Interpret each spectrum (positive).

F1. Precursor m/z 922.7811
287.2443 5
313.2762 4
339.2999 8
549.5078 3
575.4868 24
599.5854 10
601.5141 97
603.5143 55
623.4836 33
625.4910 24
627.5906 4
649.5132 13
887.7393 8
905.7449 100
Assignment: Main product ions: 627.5906 C39H79O5+, 603.5143 C42H67O2+. Ion formula C59H104NO6+; adduct and structure open. Observed at 27.0 min.

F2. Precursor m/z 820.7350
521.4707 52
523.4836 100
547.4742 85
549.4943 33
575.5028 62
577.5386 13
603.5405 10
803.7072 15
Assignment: Fragment formulas: 803.7072 C51H95O6+, 575.5028 C37H67O4+. Ion formula C51H98NO6+; adduct and structure open. Observed at 27.0 min.

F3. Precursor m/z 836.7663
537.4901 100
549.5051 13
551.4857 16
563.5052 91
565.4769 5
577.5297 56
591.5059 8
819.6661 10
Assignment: Ion formula C52H102NO6+; adduct and structure open. Observed at 27.6 min.

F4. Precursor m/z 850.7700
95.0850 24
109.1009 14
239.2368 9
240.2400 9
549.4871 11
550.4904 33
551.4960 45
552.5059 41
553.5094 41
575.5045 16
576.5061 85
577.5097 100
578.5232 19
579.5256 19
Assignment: Best ion formula, uncertain: C53H102NO6+. What was isolated is the M+2 isotope of that ion. Observed at 27.6 min.

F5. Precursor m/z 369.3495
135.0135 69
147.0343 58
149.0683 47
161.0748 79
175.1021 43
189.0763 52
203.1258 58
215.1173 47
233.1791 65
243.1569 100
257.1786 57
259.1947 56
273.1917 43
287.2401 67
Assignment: Ion formula C27H45+; adduct and structure open. This scan alone may not settle the call. Much of the strong signal is not assigned to this ion. Observed at 27.6 min.

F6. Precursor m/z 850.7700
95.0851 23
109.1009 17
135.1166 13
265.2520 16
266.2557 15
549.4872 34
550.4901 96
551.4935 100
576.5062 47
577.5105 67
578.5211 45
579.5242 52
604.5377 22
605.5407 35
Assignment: Ion formula C53H102NO6+; adduct and structure open. What was isolated is the M+2 isotope of that ion. Observed at 27.4 min.

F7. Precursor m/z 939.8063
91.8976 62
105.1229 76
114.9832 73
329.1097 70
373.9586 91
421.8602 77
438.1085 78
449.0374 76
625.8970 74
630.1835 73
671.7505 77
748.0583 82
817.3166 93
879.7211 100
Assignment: Best ion formula, uncertain: C59H107N2O6+. This ion alone may not settle the call. Observed at 27.1 min.

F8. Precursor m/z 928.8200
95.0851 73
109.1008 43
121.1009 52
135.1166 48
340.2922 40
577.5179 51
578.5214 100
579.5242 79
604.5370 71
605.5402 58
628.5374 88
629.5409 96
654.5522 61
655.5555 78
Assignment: Ion formula C59H108NO6+; adduct and structure open. Class: Glycerolipids. What was isolated is the M+2 isotope of that ion. Observed at 27.7 min.

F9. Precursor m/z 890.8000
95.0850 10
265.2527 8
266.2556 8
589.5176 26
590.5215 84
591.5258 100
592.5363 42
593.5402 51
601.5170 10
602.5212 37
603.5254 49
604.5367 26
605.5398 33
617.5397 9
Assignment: Ion formula C56H106NO6+; adduct and structure open. What was isolated is the M+2 isotope of that ion. Observed at 27.7 min.

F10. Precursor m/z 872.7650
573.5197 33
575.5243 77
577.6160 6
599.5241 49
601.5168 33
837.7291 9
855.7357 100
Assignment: Best ion formula, uncertain: C55H102NO6+. Class: Glycerolipids. Observed at 27.0 min.

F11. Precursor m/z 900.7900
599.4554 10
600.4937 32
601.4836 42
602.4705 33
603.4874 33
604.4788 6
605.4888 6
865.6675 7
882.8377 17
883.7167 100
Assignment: Best ion formula, uncertain: C57H104NO6+. What was isolated is the M+2 isotope of that ion. Observed at 27.1 min.

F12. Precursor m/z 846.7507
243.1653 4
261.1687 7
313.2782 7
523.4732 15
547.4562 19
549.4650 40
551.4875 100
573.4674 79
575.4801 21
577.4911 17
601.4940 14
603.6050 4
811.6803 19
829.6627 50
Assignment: Assigned ions: 523.4732 C33H63O4+, 261.1687 C13H25O5+. Ion formula C53H100NO6+; adduct and structure open. Much of the strong signal is not assigned to this ion. Observed at 27.2 min.

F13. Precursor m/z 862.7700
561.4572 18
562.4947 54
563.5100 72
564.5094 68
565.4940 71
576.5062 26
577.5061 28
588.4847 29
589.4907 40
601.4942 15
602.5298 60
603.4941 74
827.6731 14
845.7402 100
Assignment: Best ion formula, uncertain: C54H102NO6+. What was isolated is the M+2 isotope of that ion. Observed at 27.3 min.

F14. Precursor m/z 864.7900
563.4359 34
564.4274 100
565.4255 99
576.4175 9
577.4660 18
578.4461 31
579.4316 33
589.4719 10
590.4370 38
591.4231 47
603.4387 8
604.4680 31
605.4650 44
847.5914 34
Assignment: Best ion formula, uncertain: C54H104NO6+. What was isolated is the M+2 isotope of that ion. Observed at 27.7 min.

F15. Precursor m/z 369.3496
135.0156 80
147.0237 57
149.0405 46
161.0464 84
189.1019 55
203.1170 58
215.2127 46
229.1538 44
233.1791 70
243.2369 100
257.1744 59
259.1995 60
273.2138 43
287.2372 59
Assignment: Ion formula C27H45+; adduct and structure open. This scan alone may not settle the call. Much of the strong signal is not assigned to this ion. Observed at 27.7 min.

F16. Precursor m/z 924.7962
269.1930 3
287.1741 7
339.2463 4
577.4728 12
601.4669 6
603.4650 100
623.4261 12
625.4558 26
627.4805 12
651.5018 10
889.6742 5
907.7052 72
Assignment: Ion formula C59H106NO6+; adduct and structure open. This scan alone may not settle the call. Observed at 27.4 min.

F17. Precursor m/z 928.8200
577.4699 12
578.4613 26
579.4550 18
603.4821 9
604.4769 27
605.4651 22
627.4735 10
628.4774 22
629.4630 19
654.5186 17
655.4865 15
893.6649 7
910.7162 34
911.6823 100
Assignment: Ion formula C59H108NO6+; adduct and structure open. What was isolated is the M+2 isotope of that ion. Observed at 27.7 min.

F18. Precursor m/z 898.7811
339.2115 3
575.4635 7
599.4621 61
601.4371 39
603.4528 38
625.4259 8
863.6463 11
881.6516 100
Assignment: Best ion formula, uncertain: C57H104NO6+. Observed at 27.2 min.

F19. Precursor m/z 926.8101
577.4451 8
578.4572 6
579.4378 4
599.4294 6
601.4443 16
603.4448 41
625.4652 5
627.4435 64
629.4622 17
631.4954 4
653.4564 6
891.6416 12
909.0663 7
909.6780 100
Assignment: Ion formula C59H108NO6+; adduct and structure open. This scan alone may not settle the call. Much of the strong signal is not assigned to this ion. Observed at 27.6 min.

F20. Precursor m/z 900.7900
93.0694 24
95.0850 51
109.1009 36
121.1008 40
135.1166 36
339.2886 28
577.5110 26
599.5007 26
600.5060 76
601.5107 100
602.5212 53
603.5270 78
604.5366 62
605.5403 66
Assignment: Ion formula C57H104NO6+; adduct and structure open. What was isolated is the M+2 isotope of that ion. Observed at 27.3 min.

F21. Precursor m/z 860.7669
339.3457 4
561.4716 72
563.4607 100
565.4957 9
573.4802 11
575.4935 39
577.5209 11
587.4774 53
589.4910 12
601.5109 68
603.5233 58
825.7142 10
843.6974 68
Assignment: Ion formula C54H102NO6+; adduct and structure open. Observed at 27.4 min.

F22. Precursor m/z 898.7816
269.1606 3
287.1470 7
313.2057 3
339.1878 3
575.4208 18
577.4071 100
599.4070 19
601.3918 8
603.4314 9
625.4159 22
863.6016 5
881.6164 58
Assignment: Best ion formula, uncertain: C57H104NO6+. This scan alone may not settle the call. Much of the strong signal is not assigned to this ion. Observed at 27.3 min.

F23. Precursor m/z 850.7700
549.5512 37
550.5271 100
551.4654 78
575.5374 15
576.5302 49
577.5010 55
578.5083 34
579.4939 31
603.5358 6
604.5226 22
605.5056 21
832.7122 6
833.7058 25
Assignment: Best ion formula, uncertain: C53H102NO6+. What was isolated is the M+2 isotope of that ion. Observed at 27.4 min.

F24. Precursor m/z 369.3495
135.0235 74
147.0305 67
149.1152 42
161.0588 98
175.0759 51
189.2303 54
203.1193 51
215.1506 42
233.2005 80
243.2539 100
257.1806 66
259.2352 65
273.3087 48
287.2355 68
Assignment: Ion formula C27H45+; adduct and structure open. This scan alone may not settle the call. Much of the strong signal is not assigned to this ion. Observed at 27.4 min.

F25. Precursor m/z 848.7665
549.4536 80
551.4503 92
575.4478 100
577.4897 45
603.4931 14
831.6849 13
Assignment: Ion formula C53H102NO6+; adduct and structure open. This scan alone may not settle the call. Much of the strong signal is not assigned to this ion. Observed at 27.7 min.

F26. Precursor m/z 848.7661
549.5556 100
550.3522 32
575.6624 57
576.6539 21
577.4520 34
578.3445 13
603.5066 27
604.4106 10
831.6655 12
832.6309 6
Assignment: Best ion formula, uncertain: C53H102NO6+. Observed at 27.4 min.

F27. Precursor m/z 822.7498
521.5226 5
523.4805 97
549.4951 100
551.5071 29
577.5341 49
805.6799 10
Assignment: Ion formula C51H100NO6+; adduct and structure open. Observed at 27.6 min.

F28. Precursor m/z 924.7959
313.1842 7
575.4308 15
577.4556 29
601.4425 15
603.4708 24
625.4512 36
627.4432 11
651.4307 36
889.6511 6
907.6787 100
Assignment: Main product ions: 601.4425 C37H61O6+, 575.4308 C35H59O6+. Best ion formula, uncertain: C59H106NO6+. Much of the strong signal is not assigned to this ion. Observed at 27.3 min.

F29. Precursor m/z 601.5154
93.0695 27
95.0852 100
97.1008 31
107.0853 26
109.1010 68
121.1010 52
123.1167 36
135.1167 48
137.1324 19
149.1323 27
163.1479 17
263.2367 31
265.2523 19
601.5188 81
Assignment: Assigned ions: 109.1010 C8H13+, 95.0852 C7H11+. Ion C39H69O4+, likely [M+H-H2O]+ of C39H70O5; structure open. Observed at 27.5 min.

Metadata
Source: Homo sapiens
Instrument: LTQ Velos ETD
Method: LC-MS/MS lipidomics, positive mode
Clinical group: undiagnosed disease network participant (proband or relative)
Material: blood plasma
Project: Undiagnosed Disease Network Study Results, Plasma lipidomics and metabolomics
Accession: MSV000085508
